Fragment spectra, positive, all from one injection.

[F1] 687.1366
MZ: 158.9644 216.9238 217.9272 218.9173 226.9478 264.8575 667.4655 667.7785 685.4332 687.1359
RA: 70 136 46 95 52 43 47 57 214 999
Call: Likely inorganic or metal-containing ion. This scan alone may not settle the call. Estimated probability 0.78. RT = 10.5 min

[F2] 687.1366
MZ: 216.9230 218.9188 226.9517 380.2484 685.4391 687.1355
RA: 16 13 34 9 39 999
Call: Likely inorganic or metal-containing ion. This scan alone may not settle the call. Estimated probability 0.78. RT = 10.6 min

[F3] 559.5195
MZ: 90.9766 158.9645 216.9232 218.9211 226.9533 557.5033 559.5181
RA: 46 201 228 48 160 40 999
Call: Likely inorganic or metal-containing ion. Estimated probability 0.80. RT = 10.8 min

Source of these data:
Species: Homo sapiens
Acquired on: maXis
Preparation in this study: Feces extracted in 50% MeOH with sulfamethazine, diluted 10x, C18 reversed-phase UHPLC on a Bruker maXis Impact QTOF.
Study design: Fecal samples from people with HIV who use opioids and methamphetamine were profiled by untargeted metabolomics. Each sample was run with and without a buffer, alongside blanks and standard mixes. The design mainly compares the two preparations.
Sample: method: C18 RP-UHPLC, Bruker maXis Impact; material: feces; extract: 50% methanol; treatment: no buffer; clinical group: HIV infection with opioid and methamphetamine addiction
Dataset: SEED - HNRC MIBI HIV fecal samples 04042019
